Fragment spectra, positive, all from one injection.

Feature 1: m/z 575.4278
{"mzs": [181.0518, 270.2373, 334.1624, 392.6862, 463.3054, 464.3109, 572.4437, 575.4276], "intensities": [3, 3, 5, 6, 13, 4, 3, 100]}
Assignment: Ion formula probably C33H60NaO6+. This scan alone may not settle the call. RT = 666 s

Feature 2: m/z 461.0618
{"mzs": [113.0155, 119.0727, 134.0959, 135.1001, 143.0257, 144.0323, 145.0231, 146.9758, 171.0197, 179.0020, 180.0042, 180.9989, 188.0521, 206.9966, 208.9932, 219.0950, 220.0956, 242.9731, 243.9776, 244.9701, 246.9679, 461.0599], "intensities": [5, 5, 100, 10, 41, 17, 6, 5, 8, 46, 5, 18, 27, 43, 16, 85, 12, 48, 7, 36, 4, 11], "assignment": ["", "", "C9H12N+", "", "C7H8ClO+", "", "", "C6H5Cl2+", "C8H8ClO2+", "C7H9Cl2O+", "", "", "C11H10NS+ from *C(Cc1ccccc1)c1nccs1", "C8H9Cl2O2+", "C9H6ClN2S+", "C12H15N2S+ from *N(C)C(Cc1ccccc1)c1nccs1", "", "", "", "C9H7Cl2N2S+", "", "C20H24Cl3N2O2S+ (precursor)"]}
Assignment: Likely Barbamide, COC(=CC(=O)N(C)C(Cc1ccccc1)c1nccs1)CC(C)C(Cl)(Cl)Cl (C20H23Cl3N2O2S, [M+H]+). Estimated probability 0.74. RT = 386 s.
Ranked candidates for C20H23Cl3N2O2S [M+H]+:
  74% Barbamide, COC(=CC(=O)N(C)C(Cc1ccccc1)c1nccs1)CC(C)C(Cl)(Cl)Cl
  26% not listed

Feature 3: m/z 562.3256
{"mzs": [134.0957, 135.0994, 156.0777, 189.0878, 202.0826, 234.1845, 262.1810, 280.1303, 301.1499, 302.1720, 303.1747, 347.1725, 440.2149, 445.2441, 446.2485, 463.2544, 464.2573, 542.3486, 559.3203, 559.8167, 560.3196, 562.3248], "intensities": [7, 1, 1, 1, 6, 4, 1, 1, 1, 24, 5, 1, 2, 8, 3, 3, 1, 1, 2, 3, 1, 100], "assignment": ["C9H12N+", "", "C9H11NNa+", "C10H14NaO2+", "", "C15H24NO+", "", "C16H19NNaO2+", "C15H22N2NaO3+", "C16H25NNaO3+", "", "", "", "C26H34N2NaO3+", "", "C26H36N2NaO4+", "", "", "", "", "", ""]}
Assignment: C31H45N3NaO5+; most likely C31H45N3O5 as [M+Na]+. No structure assigned. This ion alone may not settle the call. Estimated probability 0.89. RT = 344 s

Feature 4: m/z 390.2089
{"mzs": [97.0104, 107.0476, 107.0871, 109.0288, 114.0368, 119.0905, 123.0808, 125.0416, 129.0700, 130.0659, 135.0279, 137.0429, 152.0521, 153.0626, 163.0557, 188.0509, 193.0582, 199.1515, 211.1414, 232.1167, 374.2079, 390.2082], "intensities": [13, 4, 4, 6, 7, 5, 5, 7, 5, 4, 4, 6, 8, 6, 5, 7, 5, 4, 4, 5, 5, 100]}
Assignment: Small ions: 129.0700 C10H9+, 123.0808 C8H11O+, 109.0288 C6H5O2+. RT = 195 s

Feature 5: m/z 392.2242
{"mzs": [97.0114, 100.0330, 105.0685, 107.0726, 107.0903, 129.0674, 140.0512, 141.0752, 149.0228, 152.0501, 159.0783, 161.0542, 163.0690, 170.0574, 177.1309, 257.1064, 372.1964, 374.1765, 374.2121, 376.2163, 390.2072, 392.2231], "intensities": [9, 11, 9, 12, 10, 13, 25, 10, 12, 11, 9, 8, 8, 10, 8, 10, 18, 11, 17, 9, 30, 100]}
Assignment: Precursor loses H2O to 374.2121. RT = 188 s

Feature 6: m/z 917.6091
{"mzs": [107.0491, 149.0620, 267.1239, 323.1863, 415.1723, 416.1801, 417.1772, 471.2357, 472.2346, 473.2467, 527.2983, 528.3033, 529.3027, 563.2250, 675.3509, 693.3581, 694.3643, 731.4175, 749.4279, 750.4299, 751.4193, 805.4821], "intensities": [13, 12, 17, 13, 100, 30, 13, 65, 29, 13, 99, 38, 13, 13, 20, 35, 17, 14, 53, 14, 13, 12], "assignment": ["C7H7O+", "", "", "", "C23H27O7+", "C23H28O7+•", "", "C27H35O7+", "", "C34H33O2+", "C31H43O7+", "", "", "C32H35O9+", "C40H51O9+", "C40H53O10+", "", "", "", "", "", "C48H69O10+"]}
Assignment: Tentatively CC(C)(C)c1cc(CCC(=O)OCC(CO)(COC(=O)CCc2cc(C(C)(C)C)c(O)c(C(C)(C)C)c2)COC(=O)CCc2cc(C(C)(C)C)c(O)c(C(C)(C)C)c2)cc(C(C)(C)C)c1O (C56H84O10, [M+H]+). Estimated probability 0.64. RT = 605 s.
Ranked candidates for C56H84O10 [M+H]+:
  64% CC(C)(C)c1cc(CCC(=O)OCC(CO)(COC(=O)CCc2cc(C(C)(C)C)c(O)c(C(C)(C)C)c2)COC(=O)CCc2cc(C(C)(C)C)c(O)c(C(C)(C)C)c2)cc(C(C)(C)C)c1O
  36% not listed

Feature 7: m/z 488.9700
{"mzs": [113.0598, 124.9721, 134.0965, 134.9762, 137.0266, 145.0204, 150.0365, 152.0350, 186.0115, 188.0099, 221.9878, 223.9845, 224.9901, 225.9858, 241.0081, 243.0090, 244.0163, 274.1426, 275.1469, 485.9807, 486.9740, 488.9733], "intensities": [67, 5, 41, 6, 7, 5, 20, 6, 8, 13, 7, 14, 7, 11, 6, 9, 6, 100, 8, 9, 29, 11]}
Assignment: Small ions: 134.0965 C9H12N+, 113.0598 C6H9O2+. RT = 320 s

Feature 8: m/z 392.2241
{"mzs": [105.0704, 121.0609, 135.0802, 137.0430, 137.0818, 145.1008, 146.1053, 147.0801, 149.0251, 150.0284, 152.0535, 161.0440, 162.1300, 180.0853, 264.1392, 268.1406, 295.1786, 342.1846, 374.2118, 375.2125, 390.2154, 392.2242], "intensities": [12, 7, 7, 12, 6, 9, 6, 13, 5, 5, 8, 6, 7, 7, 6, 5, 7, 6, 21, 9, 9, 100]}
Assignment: Precursor loses H2O to 374.2118. Small ions: 145.1008 C11H13+, 135.0802 C9H11O+, 105.0704 C8H9+. RT = 186 s

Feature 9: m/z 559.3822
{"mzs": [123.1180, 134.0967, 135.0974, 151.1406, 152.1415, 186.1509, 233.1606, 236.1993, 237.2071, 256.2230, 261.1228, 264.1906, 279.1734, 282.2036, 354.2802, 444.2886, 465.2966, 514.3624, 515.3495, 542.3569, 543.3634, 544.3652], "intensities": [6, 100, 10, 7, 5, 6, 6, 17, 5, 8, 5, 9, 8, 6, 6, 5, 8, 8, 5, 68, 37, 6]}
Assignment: Precursor loses NH3 to 542.3569. Small ions: 134.0967 C9H12N+. RT = 399 s

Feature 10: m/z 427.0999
{"mzs": [105.0281, 109.0627, 113.0174, 115.0131, 118.9862, 134.0971, 135.0984, 145.0407, 152.0503, 173.0358, 175.0338, 188.0527, 209.0118, 210.0157, 211.0088, 212.0152, 213.0050, 219.0002, 219.0944, 220.0966, 221.0918, 427.0997], "intensities": [6, 7, 8, 5, 5, 59, 5, 26, 8, 17, 7, 11, 100, 13, 57, 5, 7, 6, 70, 16, 11, 15], "assignment": ["", "", "C4H5N2S+", "", "", "", "", "C7H10ClO+", "", "C8H10ClO2+", "C8H12ClS+", "C11H10NS+ from *C(Cc1ccccc1)c1nccs1", "C8H11Cl2O2+ from *C(=O)C=C(CC(C)C(Cl)Cl)OC", "", "C9H8ClN2S+", "", "", "", "C12H15N2S+ from *N(C)C(Cc1ccccc1)c1nccs1", "", "", "C20H25Cl2N2O2S+ (precursor)"]}
Assignment: Likely Dechlorobarbamide, COC(=CC(=O)N(C)C(Cc1ccccc1)c1nccs1)CC(C)C(Cl)Cl (C20H24Cl2N2O2S, [M+H]+). Estimated probability 0.74. RT = 320 s.
Ranked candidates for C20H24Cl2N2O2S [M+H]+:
  74% Dechlorobarbamide, COC(=CC(=O)N(C)C(Cc1ccccc1)c1nccs1)CC(C)C(Cl)Cl
  26% not listed

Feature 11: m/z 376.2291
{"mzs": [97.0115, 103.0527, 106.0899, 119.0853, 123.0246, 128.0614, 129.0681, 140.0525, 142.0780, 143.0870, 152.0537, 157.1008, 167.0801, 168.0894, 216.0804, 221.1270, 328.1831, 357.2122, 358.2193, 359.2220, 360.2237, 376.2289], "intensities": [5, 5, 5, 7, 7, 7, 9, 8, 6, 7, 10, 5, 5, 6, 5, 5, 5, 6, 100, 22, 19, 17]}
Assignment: Tentative formulas, best first: C22H34NO2S+, score 0.21. Precursor loses H2O to 358.2193. Small ions: 157.1008 C12H13+, 119.0853 C9H11+. RT = 202 s

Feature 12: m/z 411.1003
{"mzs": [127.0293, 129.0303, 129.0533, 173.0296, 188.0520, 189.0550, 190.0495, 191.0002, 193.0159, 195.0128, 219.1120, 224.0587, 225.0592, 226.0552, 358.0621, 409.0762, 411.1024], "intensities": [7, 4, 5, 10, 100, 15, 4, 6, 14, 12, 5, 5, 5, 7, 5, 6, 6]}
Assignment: Tentative formulas, best first: C21H19N2O5S+, score 0.61. Top candidate: [M+H]+ of C21H18N2O5S. Assuming C21H19N2O5S+: fragments: 193.0159 C6H9O5S+, 191.0002 C6H7O5S+, 190.0495 C10H8NO3+, 188.0520 C11H10NS+, 129.0533 C6H9O3+. RT = 324 s

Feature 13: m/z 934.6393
{"mzs": [149.0591, 219.1722, 415.1727, 416.1703, 471.2373, 472.2369, 473.2398, 527.2966, 528.2996, 563.2247, 564.2334, 565.2333, 581.2291, 583.3588, 621.3071, 637.2870, 639.4286, 675.3629, 676.3508, 731.4131, 749.4203, 934.6405], "intensities": [14, 35, 91, 23, 100, 26, 19, 60, 37, 15, 16, 12, 12, 12, 12, 21, 11, 12, 14, 11, 22, 42], "assignment": ["C9H9O2+", "", "C23H27O7+", "C22H26NO7+", "C27H35O7+", "C34H32O2+•", "", "C31H43O7+", "", "", "C32H36O9+•", "", "", "C35H51O7+", "C36H45O9+", "", "", "", "", "", "C44H61O10+", "C56H88NO10+ (precursor)"]}
Assignment: Ion formula probably C56H88NO10+. This ion alone may not settle the call. Estimated probability 0.82. RT = 605 s

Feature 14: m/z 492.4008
{"mzs": [226.2141, 270.2410, 271.2468, 492.4005], "intensities": [6, 100, 14, 63], "assignment": ["", "C16H32NO2+", "", "C28H55NNaO4+ (precursor)"]}
Assignment: Tentatively 2-[dodecanoyl(2-hydroxyethyl)amino]ethyl dodecanoate, CCCCCCCCCCCC(=O)OCCN(CCO)C(=O)CCCCCCCCCCC or a related isomer (C28H55NO4, [M+Na]+). Estimated probability 0.54. RT = 586 s.
Ranked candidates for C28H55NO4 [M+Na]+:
  54% 2-[dodecanoyl(2-hydroxyethyl)amino]ethyl dodecanoate, CCCCCCCCCCCC(=O)OCCN(CCO)C(=O)CCCCCCCCCCC
  46% not listed

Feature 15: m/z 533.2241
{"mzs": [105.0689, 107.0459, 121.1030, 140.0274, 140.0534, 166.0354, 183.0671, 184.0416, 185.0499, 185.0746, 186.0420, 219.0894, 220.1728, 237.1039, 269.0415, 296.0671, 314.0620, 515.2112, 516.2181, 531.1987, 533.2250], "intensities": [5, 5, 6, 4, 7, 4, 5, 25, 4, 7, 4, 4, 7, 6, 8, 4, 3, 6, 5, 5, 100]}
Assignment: Tentative formulas, best first: C26H37N4O4S2+, score 0.13. Precursor loses H2O to 515.2112. Small ions: 105.0689 C8H9+. RT = 325 s

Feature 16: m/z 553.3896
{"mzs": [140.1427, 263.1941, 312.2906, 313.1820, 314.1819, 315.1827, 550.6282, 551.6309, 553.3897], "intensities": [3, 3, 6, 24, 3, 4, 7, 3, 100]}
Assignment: Ion formula probably C30H58NaO5S+. RT = 634 s

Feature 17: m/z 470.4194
{"mzs": [106.0869, 226.2129, 227.1998, 270.2416, 271.2453, 288.2527, 470.4139], "intensities": [9, 5, 15, 100, 21, 12, 4], "assignment": ["", "", "C14H27O2+", "C16H32NO2+", "", "C16H34NO3+", "C28H56NO4+ (precursor)"]}
Assignment: Tentatively 2-[dodecanoyl(2-hydroxyethyl)amino]ethyl dodecanoate, CCCCCCCCCCCC(=O)OCCN(CCO)C(=O)CCCCCCCCCCC or a related isomer (C28H55NO4, [M+H]+). Class: Fatty Acyls. Estimated probability 0.67. RT = 586 s.
Ranked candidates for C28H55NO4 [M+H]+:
  67% 2-[dodecanoyl(2-hydroxyethyl)amino]ethyl dodecanoate, CCCCCCCCCCCC(=O)OCCN(CCO)C(=O)CCCCCCCCCCC
  33% not listed

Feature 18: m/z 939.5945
{"mzs": [149.0592, 219.1747, 386.2440, 415.1714, 416.1747, 471.2349, 472.2408, 473.2530, 521.4428, 527.3036, 528.3016, 529.3039, 564.2377, 581.2271, 583.3566, 620.2914, 676.3539, 732.4065, 750.4318, 935.6462, 936.6367, 939.5920], "intensities": [5, 4, 4, 21, 15, 12, 11, 4, 5, 12, 6, 6, 9, 6, 4, 4, 6, 4, 6, 9, 4, 100], "assignment": ["C9H9O2+", "C15H23O+", "C24H34O4+•", "C21H28NaO7+", "", "", "", "C27H37O7+", "", "", "C29H45NaO7+•", "C36H42NaO2+", "", "", "C33H52NaO7+", "C34H45NaO9+•", "C38H53NaO9+•", "", "", "", "", "C56H84NaO10+ (precursor)"]}
Assignment: Tentatively CC(C)(C)c1cc(CCC(=O)OCC(CO)(COC(=O)CCc2cc(C(C)(C)C)c(O)c(C(C)(C)C)c2)COC(=O)CCc2cc(C(C)(C)C)c(O)c(C(C)(C)C)c2)cc(C(C)(C)C)c1O or a related isomer (C56H84O10, [M+Na]+). This scan alone may not settle the call. Estimated probability 0.51. RT = 603 s.
Ranked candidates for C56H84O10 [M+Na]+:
  31% CC(C)(C)c1cc(CCC(=O)OCC(CO)(COC(=O)CCc2cc(C(C)(C)C)c(O)c(C(C)(C)C)c2)COC(=O)CCc2cc(C(C)(C)C)c(O)c(C(C)(C)C)c2)cc(C(C)(C)C)c1O
  5% COCC(COC(=O)CCc1cc(C(C)C)c(O)c(C(C)(C)C)c1)(COC(=O)CCc1cc(C(C)(C)C)c(O)c(C(C)(C)C)c1)COC(=O)CCc1cc(C(C)(C)C)c(O)c(C(C)(C)C)c1
  64% not listed

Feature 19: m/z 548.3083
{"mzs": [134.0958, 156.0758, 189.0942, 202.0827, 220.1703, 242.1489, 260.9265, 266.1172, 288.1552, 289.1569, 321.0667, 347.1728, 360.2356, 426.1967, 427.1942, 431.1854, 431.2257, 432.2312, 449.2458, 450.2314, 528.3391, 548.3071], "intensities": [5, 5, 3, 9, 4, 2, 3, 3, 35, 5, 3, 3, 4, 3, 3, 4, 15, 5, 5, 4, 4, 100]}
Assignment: Small ions: 156.0758 C6H10N3O2+, 134.0958 C9H12N+. RT = 308 s

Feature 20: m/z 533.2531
{"mzs": [430.2253, 456.2330, 457.2225, 461.2310, 471.1921, 471.2509, 472.2578, 474.2328, 476.2230, 486.2081, 487.2034, 487.2485, 491.2385, 500.2188, 501.2248, 502.2277, 503.2097, 505.2571, 515.2426, 516.2443, 517.2441, 533.2537], "intensities": [4, 8, 5, 6, 6, 11, 5, 4, 5, 8, 6, 8, 4, 13, 8, 5, 7, 9, 61, 33, 9, 100], "assignment": ["C30H28N3+", "", "C27H29N4O3+", "C30H29N4O+", "", "C32H31N4+", "", "", "C32H30NO3+", "", "", "C32H31N4O+", "", "C32H28N4O2+•", "C32H29N4O2+", "", "", "C32H33N4O2+", "C33H31N4O2+", "", "", "C33H33N4O3+ (precursor)"]}
Assignment: Ion formula probably C33H33N4O3+. This scan alone may not settle the call. Estimated probability 0.80. RT = 490 s

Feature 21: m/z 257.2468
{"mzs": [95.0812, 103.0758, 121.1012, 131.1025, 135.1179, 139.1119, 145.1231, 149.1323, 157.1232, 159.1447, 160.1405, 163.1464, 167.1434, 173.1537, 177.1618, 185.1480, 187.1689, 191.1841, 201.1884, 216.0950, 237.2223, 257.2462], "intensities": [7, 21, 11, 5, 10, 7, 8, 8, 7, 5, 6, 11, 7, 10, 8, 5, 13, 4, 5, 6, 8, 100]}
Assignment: C16H33O2+; most likely C16H32O2 as [M+H]+. No structure assigned. RT = 493 s

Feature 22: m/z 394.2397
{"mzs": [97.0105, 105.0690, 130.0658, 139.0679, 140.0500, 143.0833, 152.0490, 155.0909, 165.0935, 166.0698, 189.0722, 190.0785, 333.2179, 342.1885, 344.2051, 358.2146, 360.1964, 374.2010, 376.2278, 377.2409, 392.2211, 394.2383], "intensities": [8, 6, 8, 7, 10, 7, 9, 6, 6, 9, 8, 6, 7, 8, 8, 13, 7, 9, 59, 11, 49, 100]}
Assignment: Precursor loses H2O to 376.2278. Small ions: 105.0690 C8H9+. RT = 178 s

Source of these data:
Organism or sample type: Alcyonacea (coral)
Instrument: maXis 4G
Preparation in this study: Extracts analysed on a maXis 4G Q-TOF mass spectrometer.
Sample: method: maXis 4G, LC-MS/MS; material: coral extract
Project: SIO coral
Accession: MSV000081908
